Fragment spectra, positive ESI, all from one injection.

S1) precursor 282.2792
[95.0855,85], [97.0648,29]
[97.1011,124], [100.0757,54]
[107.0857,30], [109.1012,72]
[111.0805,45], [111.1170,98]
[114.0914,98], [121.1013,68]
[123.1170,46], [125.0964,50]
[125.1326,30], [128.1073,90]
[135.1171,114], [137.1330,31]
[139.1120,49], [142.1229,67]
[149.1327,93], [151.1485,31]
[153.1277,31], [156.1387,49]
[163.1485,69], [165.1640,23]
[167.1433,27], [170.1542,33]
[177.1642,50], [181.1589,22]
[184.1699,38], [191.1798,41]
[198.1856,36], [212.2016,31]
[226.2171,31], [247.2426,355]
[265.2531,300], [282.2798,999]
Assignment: A weak lead: FA 18:1 amide, C18H35NO, [M+H]+. Elutes at 3265 s.
Fragment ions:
  95.0855 = C7H11+
  97.0648 = C6H9O+
  97.1011 = C7H13+
  100.0757 = C5H10NO+
  107.0857 = C8H11+
  109.1012 = C8H13+
  111.0805 = C7H11O+
  111.1170 = C8H15+
  114.0914 = C6H12NO+
  121.1013 = C9H13+
  123.1170 = C9H15+
  125.0964 = C8H13O+
  125.1326 = C9H17+
  128.1073 = C7H14NO+
  135.1171 = C10H15+
  137.1330 = C10H17+
  139.1120 = C9H15O+
  142.1229 = C8H16NO+
  149.1327 = C11H17+
  151.1485 = C11H19+
  153.1277 = C10H17O+
  156.1387 = C9H18NO+
  165.1640 = C12H21+
  167.1433 = C11H19O+
  170.1542 = C10H20NO+
  181.1589 = C12H21O+
  184.1699 = C11H22NO+ (C7H14 lost)
  198.1856 = C12H24NO+ (C6H12 lost)
  212.2016 = C13H26NO+ (C5H10 lost)
  226.2171 = C14H28NO+ (C4H8 lost)
  247.2426 = C18H31+ (H2O + NH3 lost)
  265.2531 = C18H33O+ (NH3 lost)
  282.2798 = C18H36NO+ precursor

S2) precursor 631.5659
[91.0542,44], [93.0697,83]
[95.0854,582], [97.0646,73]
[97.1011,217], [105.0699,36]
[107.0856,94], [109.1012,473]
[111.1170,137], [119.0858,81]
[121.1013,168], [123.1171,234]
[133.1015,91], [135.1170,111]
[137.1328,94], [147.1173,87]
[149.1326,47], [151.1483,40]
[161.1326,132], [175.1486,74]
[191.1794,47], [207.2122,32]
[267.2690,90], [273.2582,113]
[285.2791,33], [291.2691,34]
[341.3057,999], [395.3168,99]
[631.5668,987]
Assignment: Likely formula C41H76O5 ([M+H-H2O]+, ion C41H75O4+). Likely class: Glycerolipids. Elutes at 3264 s.
Fragment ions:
  91.0542 = C7H7+
  93.0697 = C7H9+
  95.0854 = C7H11+
  97.0646 = C6H9O+
  97.1011 = C7H13+
  107.0856 = C8H11+
  109.1012 = C8H13+
  111.1170 = C8H15+
  119.0858 = C9H11+
  121.1013 = C9H13+
  123.1171 = C9H15+
  133.1015 = C10H13+
  135.1170 = C10H15+
  137.1328 = C10H17+
  147.1173 = C11H15+
  149.1326 = C11H17+
  161.1326 = C12H17+
  175.1486 = C13H19+
  191.1794 = C14H23+
  267.2690 = C18H35O+
  273.2582 = C20H33+
  341.3057 = C21H41O3+
  395.3168 = C24H43O4+
  631.5668 = C41H75O4+ precursor

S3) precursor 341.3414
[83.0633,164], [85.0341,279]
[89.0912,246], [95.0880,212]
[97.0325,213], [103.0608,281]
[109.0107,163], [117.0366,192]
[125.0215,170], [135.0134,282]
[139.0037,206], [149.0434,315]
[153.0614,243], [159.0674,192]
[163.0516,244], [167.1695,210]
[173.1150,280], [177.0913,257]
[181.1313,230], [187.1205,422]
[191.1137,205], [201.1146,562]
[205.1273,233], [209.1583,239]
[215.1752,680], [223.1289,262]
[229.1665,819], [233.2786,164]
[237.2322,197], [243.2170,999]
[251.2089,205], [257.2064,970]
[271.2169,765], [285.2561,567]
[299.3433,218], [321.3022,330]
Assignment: Best ion formula, uncertain: C22H45O2+. Much of the strong signal is not assigned to this ion. Elutes at 3267 s.

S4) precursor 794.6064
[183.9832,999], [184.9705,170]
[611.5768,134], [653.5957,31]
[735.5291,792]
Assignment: Best ion formula, uncertain: C46H85NO7P+. This scan alone may not settle the call. Elutes at 3273 s.

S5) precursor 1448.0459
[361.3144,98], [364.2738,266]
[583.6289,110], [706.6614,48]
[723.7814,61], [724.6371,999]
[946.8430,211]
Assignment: Best ion formula, uncertain: C82H149N2O14P2+. Another ion of the same compound would help confirm this. Much of the strong signal is not assigned to this ion. Elutes at 3320 s.

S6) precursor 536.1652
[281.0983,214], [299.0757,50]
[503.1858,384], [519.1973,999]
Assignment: Reads as siloxane background ion. This scan alone may not settle the call. Elutes at 3326 s.

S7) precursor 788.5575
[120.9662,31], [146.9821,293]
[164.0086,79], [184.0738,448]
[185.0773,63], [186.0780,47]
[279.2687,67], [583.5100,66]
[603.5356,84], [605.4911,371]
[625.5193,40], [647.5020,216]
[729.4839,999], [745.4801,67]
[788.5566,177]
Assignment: Probably PC O-36:5, C44H80NO7P, as [M+Na]+. Elutes at 3295 s.
Fragment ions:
  146.9821 = C2H5NaO4P+
  164.0086 = C2H8NNaO4P+
  279.2687 = C19H35O+
  583.5100 = C39H67O3+
  729.4839 = C41H71NaO7P+ (C3H9N lost)
  788.5566 = C44H80NNaO7P+ precursor

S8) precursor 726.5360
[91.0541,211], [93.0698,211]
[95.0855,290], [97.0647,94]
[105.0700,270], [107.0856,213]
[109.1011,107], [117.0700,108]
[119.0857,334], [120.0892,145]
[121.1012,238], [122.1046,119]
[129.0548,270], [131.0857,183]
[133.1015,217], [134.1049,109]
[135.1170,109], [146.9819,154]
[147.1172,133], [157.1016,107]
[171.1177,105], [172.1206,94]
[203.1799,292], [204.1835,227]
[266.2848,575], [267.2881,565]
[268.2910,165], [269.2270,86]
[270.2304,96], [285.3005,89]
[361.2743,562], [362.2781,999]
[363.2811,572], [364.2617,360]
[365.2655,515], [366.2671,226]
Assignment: Best ion formula, uncertain: C41H75NO7P+. What was isolated is the M+2 isotope of that ion. Elutes at 3316 s.

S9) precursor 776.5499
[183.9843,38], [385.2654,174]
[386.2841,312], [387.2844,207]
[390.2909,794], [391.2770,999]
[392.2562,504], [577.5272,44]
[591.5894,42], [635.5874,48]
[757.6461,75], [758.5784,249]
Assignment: Best ion formula, uncertain: C45H77NO7P+. What was isolated is the M+2 isotope of that ion. Elutes at 3299 s.

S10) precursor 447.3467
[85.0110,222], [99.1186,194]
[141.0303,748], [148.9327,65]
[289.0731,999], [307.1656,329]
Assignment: Best ion formula, uncertain: C28H47O4+. This scan alone may not settle the call. Much of the strong signal is not assigned to this ion. Elutes at 3264 s.

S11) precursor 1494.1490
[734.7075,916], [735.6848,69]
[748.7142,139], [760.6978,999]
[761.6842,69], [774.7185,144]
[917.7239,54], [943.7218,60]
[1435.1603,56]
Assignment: Best ion formula, uncertain: C80H164N2NaO16P2+. Another ion of the same compound would help confirm this. Much of the strong signal is not assigned to this ion. Elutes at 3310 s.

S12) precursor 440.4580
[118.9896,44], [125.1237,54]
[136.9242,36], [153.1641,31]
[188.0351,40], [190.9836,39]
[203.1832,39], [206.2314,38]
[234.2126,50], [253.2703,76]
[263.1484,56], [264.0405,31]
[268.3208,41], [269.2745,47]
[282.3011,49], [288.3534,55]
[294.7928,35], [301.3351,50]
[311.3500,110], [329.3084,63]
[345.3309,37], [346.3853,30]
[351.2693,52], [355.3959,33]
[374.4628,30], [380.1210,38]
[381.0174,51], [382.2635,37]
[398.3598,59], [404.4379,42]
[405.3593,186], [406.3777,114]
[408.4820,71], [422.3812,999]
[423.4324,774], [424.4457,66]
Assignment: Best ion formula, uncertain: C27H58N3O+. This scan alone may not settle the call. Much of the strong signal is not assigned to this ion. Elutes at 3300 s.

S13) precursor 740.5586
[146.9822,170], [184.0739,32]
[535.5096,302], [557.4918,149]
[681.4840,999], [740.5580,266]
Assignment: A weak lead: PC O-32:1, C40H80NO7P, [M+Na]+. Elutes at 3304 s.
Fragment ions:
  146.9822 = C2H5NaO4P+
  535.5096 = C35H67O3+
  681.4840 = C37H71NaO7P+ (C3H9N lost)
  740.5580 = C40H80NNaO7P+ precursor

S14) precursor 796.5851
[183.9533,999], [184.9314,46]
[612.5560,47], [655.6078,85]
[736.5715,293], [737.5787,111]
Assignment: Best ion formula, uncertain: C45H83NO8P+. This scan alone may not settle the call. Much of the strong signal is not assigned to this ion. Elutes at 3284 s.

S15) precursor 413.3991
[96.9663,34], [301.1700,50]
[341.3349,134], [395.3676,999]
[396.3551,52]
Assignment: Best ion formula, uncertain: C26H53O3+. Another ion of the same compound would help confirm this. Much of the strong signal is not assigned to this ion. Elutes at 3270 s.

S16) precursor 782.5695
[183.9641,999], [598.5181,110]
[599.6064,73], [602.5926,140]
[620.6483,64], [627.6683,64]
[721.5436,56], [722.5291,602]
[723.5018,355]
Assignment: Probably PC 36:4, C44H80NO8P, as [M+H]+. This scan alone may not settle the call. Elutes at 3267 s.
Fragment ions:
  183.9641 = C2H3NO7P+

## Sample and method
Sample origin: Homo sapiens
Acquired on: LTQ Orbitrap Velos
Sample: material: Calu-3 2B4 cells; time: 3 hours; treatment: icMERS-CoV infection; method: lipidomics, positive mode
Title: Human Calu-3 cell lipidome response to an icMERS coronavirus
